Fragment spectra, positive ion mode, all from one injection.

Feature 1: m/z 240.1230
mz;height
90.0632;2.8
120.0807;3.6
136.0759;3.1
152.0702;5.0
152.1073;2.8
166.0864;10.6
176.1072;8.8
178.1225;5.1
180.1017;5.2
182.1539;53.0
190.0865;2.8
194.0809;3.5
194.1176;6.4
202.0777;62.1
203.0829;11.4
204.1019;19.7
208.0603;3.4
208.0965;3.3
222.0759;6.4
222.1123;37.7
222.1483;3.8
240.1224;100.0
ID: Ion formula probably C12H18NO4+. Retention time: 2.3 min.

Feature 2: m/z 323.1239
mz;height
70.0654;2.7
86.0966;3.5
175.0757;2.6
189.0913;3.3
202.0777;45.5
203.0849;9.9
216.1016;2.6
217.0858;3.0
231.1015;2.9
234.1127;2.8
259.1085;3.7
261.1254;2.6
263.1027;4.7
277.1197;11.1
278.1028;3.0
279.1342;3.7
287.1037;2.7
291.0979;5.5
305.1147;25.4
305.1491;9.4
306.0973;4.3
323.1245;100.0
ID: Ion formula probably C15H19N2O6+. Retention time: 2.3 min.

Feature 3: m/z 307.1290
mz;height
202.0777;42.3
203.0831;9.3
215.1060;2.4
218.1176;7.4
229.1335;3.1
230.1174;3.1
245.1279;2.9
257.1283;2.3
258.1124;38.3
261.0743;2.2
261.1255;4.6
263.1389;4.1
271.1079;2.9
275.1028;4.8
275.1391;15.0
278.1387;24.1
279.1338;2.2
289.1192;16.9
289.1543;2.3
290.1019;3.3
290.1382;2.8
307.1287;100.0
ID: Ion formula probably C15H19N2O5+. This ion alone may not settle the call. Retention time: 2.3 min.

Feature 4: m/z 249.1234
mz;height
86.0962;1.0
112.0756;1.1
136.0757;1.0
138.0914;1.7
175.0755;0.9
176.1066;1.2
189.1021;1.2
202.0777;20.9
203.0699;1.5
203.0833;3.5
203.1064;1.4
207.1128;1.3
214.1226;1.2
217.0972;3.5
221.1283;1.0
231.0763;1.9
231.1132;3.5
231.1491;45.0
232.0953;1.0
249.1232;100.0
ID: Ion formula probably C13H17N2O3+. This ion alone may not settle the call. Retention time: 2.4 min.

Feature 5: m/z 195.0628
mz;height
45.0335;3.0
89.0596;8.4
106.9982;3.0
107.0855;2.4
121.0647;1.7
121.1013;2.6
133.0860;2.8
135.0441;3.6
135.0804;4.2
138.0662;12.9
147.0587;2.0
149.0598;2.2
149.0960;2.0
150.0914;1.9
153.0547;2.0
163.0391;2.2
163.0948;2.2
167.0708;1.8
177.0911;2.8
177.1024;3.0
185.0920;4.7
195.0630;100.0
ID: Precursor loses CH4S to 147.0587. Fragments with one fitting formula: 153.0547 C8H9O3+, 138.0662 C6H8N3O+, 89.0596 C4H9O2+, 45.0335 C2H5O+. Retention time: 2.4 min.

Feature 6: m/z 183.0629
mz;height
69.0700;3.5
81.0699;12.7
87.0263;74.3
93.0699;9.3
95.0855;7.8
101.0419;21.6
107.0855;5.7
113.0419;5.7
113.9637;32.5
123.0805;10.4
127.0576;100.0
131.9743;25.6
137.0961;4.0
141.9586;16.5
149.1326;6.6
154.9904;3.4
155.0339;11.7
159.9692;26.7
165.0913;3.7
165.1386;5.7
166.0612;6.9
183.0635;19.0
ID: Fragments with one fitting formula: 81.0699 C6H9+. Retention time: 2.4 min.

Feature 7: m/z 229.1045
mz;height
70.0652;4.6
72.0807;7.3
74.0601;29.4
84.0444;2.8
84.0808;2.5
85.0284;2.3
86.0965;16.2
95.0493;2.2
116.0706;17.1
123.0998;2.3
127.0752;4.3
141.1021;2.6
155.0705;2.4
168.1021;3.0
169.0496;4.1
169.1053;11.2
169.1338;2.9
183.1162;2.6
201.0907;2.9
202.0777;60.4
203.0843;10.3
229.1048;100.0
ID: Fragments with one fitting formula: 169.0496 C8H9O4+, 86.0965 C5H12N+, 74.0601 C3H8NO+, 72.0807 C4H10N+, 70.0652 C4H8N+. Retention time: 2.4 min.

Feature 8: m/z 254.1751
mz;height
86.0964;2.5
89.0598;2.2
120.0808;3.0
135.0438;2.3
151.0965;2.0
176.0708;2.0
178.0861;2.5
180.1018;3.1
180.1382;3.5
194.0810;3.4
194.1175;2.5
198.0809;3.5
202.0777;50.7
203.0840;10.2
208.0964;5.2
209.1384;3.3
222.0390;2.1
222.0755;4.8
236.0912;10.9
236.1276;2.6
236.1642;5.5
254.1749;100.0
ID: Ion formula probably C14H24NO3+. Retention time: 2.4 min.

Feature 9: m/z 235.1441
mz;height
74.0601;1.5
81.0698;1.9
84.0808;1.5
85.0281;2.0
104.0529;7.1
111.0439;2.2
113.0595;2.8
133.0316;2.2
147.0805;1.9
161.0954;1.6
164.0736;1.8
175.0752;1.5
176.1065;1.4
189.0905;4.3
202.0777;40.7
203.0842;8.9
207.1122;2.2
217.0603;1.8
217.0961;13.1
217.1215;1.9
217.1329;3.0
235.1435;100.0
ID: Composition C13H19N2O2+; not identified further. This ion alone may not settle the call. Retention time: 2.4 min.

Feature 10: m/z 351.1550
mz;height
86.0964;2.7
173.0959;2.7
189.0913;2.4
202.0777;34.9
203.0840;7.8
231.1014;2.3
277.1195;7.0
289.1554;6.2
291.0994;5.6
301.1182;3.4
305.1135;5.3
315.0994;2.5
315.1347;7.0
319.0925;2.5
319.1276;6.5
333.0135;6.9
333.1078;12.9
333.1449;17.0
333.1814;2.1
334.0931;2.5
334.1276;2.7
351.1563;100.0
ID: C17H23N2O6+; most likely C17H22N2O6 as [M+H]+. No structure assigned. A better scan would help confirm this. Estimated probability 0.75. Retention time: 2.4 min.
Annotated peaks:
  351.1563 precursor
  334.1276 C17H20NO6+ loss of NH3
  333.1449 C17H21N2O5+ loss of H2O
  315.1347 C17H19N2O4+ loss of 2 H2O
  305.1135 C15H17N2O5+ loss of C2H6O
  301.1182 C16H17N2O4+ loss of CH6O2
  289.1554 C16H21N2O3+ loss of CH2O3
  231.1014 C14H15O3+
  189.0913 C12H13O2+
  173.0959 C12H13O+
  86.0964 C5H12N+

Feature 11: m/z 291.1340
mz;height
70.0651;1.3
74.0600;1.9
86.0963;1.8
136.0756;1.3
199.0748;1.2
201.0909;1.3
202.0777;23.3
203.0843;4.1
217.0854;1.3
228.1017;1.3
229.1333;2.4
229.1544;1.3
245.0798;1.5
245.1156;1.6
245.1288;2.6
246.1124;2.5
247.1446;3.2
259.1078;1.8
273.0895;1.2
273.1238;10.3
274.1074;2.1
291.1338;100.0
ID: Ion formula probably C15H19N2O4+. The call may need more than this one scan. Retention time: 2.4 min.

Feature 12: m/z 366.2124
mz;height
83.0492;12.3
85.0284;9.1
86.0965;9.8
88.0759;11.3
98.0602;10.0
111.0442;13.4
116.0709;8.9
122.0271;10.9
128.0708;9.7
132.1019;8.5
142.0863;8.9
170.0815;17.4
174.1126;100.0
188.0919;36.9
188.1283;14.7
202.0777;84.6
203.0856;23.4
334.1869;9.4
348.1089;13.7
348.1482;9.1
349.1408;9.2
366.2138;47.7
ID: C16H32NO8+; most likely C16H31NO8 as [M+H]+. No structure assigned. Estimated probability 0.80. Retention time: 2.4 min.
Annotated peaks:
  366.2138 precursor
  334.1869 C15H28NO7+ loss of CH4O
  188.1283 C9H18NO3+
  188.0919 C8H14NO4+
  174.1126 C8H16NO3+
  170.0815 C8H12NO3+
  142.0863 C7H12NO2+
  132.1019 C6H14NO2+
  128.0708 C6H10NO2+
  116.0709 C5H10NO2+
  111.0442 C6H7O2+
  98.0602 C5H8NO+
  88.0759 C4H10NO+
  86.0965 C5H12N+
  85.0284 C4H5O2+
  83.0492 C5H7O+

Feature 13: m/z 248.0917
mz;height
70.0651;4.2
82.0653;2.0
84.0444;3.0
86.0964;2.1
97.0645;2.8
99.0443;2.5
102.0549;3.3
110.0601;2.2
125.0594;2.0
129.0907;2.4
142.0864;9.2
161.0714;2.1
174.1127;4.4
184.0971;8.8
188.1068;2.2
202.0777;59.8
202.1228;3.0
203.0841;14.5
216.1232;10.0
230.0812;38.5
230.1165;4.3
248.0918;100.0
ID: Composition C13H14NO4+; not identified further. Possibly formed in the source. Retention time: 2.4 min.

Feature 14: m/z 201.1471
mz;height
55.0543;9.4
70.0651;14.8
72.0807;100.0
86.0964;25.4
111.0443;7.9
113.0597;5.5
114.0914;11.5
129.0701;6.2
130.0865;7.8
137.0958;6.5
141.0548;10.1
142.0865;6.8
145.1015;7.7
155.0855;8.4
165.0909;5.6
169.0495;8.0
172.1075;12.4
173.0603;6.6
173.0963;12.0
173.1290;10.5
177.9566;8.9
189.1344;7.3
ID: Fragments with one fitting formula: 172.1075 C7H14N3O2+, 142.0865 C7H12NO2+, 130.0865 C6H12NO2+, 113.0597 C6H9O2+, 55.0543 C4H7+. Retention time: 2.4 min.

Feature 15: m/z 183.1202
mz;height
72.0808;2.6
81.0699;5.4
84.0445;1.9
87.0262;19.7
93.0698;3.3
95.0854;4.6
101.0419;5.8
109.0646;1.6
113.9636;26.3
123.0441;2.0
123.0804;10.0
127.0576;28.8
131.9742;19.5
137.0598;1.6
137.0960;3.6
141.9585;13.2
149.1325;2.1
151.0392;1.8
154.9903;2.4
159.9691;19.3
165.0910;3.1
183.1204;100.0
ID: Ion formula probably C11H19S+. Retention time: 2.4 min.

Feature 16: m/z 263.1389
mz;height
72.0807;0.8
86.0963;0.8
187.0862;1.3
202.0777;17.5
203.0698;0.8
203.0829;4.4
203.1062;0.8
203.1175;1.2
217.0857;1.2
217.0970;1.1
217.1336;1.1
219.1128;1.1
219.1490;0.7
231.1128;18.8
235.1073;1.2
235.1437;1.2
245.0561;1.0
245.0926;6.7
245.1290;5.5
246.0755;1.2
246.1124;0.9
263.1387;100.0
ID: Ion formula probably C14H19N2O3+. Retention time: 2.4 min.

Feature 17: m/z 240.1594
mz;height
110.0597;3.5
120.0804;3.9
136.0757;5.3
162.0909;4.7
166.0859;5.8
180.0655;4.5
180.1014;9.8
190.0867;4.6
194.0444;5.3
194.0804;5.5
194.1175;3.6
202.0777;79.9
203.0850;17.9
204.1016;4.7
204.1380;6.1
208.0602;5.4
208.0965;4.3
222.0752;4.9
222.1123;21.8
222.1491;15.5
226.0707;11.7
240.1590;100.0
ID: Composition C13H22NO3+; not identified further. This ion alone may not settle the call. Retention time: 2.4 min.

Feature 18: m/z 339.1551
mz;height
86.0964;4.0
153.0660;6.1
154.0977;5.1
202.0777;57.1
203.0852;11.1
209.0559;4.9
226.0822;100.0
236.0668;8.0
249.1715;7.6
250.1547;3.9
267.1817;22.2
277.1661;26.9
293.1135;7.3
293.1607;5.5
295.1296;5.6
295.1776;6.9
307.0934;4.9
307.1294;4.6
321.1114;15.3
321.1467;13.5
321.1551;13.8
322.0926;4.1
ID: Fragments with one fitting formula: 154.0977 C7H12N3O+, 153.0660 C7H9N2O2+. Retention time: 2.5 min.

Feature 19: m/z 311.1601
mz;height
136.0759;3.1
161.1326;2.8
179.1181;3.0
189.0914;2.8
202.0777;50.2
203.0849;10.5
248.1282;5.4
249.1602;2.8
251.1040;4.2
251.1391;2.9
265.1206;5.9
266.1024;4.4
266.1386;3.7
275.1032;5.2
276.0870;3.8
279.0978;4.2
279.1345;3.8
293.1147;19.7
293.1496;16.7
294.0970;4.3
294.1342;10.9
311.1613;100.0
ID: Ion formula probably C15H23N2O5+. This ion alone may not settle the call. Retention time: 2.5 min.

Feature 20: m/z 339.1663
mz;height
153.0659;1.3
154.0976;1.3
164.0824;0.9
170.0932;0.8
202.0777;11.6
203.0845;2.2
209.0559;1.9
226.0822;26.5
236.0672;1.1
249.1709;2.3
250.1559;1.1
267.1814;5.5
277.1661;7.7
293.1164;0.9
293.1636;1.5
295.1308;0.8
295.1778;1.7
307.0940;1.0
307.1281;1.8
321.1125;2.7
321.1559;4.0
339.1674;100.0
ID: Ion formula probably C15H23N4O5+. Estimated probability 0.81. Retention time: 2.5 min.
Annotated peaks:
  339.1674 precursor
  321.1559 C15H21N4O4+ loss of H2O
  277.1661 C14H21N4O2+ loss of CH2O3
  267.1814 C13H23N4O2+ loss of C2O3
  249.1709 C13H21N4O+ loss of C2H2O4
  236.0672 C10H10N3O4+
  226.0822 C9H12N3O4+
  209.0559 C9H9N2O4+
  154.0976 C7H12N3O+
  153.0659 C7H9N2O2+

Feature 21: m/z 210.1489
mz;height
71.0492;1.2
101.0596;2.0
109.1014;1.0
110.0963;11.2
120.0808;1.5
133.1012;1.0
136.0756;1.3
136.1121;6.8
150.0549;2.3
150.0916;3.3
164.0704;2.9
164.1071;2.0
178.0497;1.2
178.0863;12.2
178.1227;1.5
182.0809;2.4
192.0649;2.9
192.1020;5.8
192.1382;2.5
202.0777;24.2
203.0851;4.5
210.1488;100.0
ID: Composition C12H20NO2+; not identified further. Retention time: 2.5 min.

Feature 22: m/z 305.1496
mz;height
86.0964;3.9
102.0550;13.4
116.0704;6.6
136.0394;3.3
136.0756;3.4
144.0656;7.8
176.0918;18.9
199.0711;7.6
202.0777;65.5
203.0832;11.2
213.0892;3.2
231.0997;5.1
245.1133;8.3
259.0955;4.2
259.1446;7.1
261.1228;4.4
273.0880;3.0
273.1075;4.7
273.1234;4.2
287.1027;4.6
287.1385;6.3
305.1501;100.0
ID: Ion formula probably C16H21N2O4+. Retention time: 2.5 min.

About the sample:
Listed for the study as a whole: Synechococcus, environmental samples
Acquired on: Orbitrap Exploris 480
Sample: method: Pos mode, MS2, Orbitrap Exploris 480, C18; material: DOM extract with medium algal extract (15 ug)
Title: DOM Interlab Ring Trial LCMS - Lab 26
